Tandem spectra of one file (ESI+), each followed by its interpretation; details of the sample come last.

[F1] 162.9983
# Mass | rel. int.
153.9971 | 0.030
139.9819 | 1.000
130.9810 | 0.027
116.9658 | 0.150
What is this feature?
Likely inorganic or metal-containing ion. Observed at 1.1 min.

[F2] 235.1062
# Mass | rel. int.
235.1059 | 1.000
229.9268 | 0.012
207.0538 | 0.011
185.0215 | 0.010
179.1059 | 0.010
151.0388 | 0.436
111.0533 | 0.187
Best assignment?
C12H15N2O3+; most likely C12H14N2O3 as [M+H]+. No structure assigned. This scan alone may not settle the call. Observed at 1.1 min.
Peak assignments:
151.0388 C8H7O3+ loss of C4H8N2
235.1059 C12H15N2O3+ precursor

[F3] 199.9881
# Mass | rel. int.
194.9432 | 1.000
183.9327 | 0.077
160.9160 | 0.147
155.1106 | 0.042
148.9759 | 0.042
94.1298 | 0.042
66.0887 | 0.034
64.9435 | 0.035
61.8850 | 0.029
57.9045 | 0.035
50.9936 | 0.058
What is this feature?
Likely inorganic or metal-containing ion. Observed at 1.1 min.

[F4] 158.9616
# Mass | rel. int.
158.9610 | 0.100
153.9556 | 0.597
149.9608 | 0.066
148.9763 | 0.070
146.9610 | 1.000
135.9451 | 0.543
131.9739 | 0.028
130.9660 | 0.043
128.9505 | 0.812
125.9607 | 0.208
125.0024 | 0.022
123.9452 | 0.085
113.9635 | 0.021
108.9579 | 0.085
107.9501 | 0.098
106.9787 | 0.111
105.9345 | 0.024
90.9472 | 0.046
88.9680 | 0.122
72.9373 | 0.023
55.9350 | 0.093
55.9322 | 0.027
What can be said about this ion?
Likely inorganic or metal-containing ion. Observed at 1.1 min.

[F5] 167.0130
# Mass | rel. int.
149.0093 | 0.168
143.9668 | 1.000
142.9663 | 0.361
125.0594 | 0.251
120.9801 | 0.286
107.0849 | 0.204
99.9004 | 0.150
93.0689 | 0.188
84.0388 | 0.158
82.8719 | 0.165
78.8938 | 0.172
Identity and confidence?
Likely inorganic or metal-containing ion. This scan alone may not settle the call. Observed at 1.1 min.

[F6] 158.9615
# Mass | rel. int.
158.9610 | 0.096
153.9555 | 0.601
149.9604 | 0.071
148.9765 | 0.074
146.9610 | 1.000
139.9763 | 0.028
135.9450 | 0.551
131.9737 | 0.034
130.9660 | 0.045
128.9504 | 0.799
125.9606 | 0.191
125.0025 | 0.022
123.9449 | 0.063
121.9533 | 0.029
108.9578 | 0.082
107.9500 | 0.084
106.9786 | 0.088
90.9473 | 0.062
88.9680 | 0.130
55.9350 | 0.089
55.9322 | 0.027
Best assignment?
Likely inorganic or metal-containing ion. Observed at 1.2 min.

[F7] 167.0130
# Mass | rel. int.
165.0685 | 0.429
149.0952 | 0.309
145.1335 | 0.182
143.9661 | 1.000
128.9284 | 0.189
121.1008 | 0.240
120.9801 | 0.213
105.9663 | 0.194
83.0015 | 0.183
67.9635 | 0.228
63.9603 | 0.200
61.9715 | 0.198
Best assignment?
Likely inorganic or metal-containing ion. This scan alone may not settle the call. Observed at 1.2 min.

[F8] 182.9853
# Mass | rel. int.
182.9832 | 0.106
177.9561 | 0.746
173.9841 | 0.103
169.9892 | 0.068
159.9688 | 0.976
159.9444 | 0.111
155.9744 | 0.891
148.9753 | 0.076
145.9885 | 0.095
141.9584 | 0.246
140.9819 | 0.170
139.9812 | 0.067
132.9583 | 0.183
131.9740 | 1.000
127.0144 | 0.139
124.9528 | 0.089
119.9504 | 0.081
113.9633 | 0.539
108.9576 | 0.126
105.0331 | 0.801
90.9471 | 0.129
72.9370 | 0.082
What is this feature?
Likely inorganic or metal-containing ion. Observed at 1.2 min.

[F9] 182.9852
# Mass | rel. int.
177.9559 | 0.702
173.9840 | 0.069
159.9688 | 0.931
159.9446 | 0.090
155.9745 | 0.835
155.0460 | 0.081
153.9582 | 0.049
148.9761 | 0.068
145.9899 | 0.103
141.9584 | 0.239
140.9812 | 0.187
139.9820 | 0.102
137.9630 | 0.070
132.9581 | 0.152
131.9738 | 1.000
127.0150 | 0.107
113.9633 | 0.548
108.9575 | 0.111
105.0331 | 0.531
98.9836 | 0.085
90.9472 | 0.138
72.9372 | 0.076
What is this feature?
Likely inorganic or metal-containing ion. Observed at 1.2 min.

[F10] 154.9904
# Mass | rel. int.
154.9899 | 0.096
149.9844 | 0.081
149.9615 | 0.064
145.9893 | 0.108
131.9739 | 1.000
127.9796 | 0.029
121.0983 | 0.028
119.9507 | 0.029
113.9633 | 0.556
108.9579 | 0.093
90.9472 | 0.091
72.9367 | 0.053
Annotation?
Likely inorganic or metal-containing ion. Observed at 1.2 min.

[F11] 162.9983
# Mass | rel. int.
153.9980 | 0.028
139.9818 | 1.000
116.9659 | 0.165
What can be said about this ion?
Likely inorganic or metal-containing ion. This scan alone may not settle the call. Observed at 1.3 min.

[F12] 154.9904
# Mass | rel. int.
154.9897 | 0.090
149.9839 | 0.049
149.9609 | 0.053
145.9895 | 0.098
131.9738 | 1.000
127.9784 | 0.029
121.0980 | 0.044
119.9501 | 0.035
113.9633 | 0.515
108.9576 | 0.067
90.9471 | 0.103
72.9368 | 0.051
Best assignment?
Likely inorganic or metal-containing ion. Observed at 1.3 min.

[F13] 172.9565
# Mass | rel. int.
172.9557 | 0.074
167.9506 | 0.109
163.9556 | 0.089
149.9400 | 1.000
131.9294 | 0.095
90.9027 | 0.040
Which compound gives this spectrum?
Likely inorganic or metal-containing ion. Observed at 1.3 min.

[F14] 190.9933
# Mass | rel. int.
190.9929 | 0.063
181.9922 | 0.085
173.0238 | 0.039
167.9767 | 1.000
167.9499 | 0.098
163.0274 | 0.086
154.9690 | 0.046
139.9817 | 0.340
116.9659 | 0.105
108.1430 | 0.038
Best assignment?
Likely inorganic or metal-containing ion. Observed at 1.3 min.

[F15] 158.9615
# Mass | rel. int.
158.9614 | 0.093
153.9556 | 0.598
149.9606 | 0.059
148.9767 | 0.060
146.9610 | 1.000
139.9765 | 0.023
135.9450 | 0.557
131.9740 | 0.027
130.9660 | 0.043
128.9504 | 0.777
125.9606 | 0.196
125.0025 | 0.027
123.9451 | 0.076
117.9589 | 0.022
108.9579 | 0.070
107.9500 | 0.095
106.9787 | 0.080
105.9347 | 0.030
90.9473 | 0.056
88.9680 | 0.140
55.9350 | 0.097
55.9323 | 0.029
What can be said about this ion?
Likely inorganic or metal-containing ion. Observed at 1.3 min.

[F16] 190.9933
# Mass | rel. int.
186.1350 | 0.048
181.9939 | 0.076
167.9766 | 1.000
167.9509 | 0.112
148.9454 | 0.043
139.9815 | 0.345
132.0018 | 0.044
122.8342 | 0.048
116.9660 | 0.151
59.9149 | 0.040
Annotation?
Likely inorganic or metal-containing ion. Observed at 1.4 min.

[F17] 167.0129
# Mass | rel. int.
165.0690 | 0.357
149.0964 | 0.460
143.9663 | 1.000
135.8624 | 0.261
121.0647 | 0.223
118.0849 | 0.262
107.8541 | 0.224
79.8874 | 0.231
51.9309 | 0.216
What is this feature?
Likely inorganic or metal-containing ion. This scan alone may not settle the call. Observed at 1.4 min.

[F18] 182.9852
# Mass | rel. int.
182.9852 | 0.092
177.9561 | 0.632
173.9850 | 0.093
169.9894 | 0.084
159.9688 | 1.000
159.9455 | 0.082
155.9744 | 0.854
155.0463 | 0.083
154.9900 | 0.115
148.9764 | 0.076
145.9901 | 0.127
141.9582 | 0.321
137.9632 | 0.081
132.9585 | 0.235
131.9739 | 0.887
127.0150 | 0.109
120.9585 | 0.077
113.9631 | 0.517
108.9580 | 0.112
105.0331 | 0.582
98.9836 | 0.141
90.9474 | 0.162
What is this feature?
Likely inorganic or metal-containing ion. Observed at 1.4 min.

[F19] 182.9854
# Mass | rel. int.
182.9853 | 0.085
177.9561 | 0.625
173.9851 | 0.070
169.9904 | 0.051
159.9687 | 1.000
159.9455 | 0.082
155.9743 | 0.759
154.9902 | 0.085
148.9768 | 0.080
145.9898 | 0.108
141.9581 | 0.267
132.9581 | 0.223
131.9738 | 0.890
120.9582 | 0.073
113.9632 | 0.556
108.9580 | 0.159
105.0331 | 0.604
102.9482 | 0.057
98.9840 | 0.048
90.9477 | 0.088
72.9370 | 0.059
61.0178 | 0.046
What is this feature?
Likely inorganic or metal-containing ion. Observed at 1.4 min.

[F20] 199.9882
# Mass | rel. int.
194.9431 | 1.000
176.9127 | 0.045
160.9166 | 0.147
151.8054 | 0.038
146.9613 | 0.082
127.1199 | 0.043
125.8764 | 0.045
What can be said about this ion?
Likely inorganic or metal-containing ion. Observed at 1.4 min.

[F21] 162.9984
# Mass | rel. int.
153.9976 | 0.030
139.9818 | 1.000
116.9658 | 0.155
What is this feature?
Likely inorganic or metal-containing ion. This scan alone may not settle the call. Observed at 1.5 min.

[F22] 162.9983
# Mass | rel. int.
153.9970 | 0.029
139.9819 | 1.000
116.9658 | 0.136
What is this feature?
Likely inorganic or metal-containing ion. Observed at 1.5 min.

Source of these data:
MS platform: LTQ Orbitrap Elite
Run type: pooled QC
Project: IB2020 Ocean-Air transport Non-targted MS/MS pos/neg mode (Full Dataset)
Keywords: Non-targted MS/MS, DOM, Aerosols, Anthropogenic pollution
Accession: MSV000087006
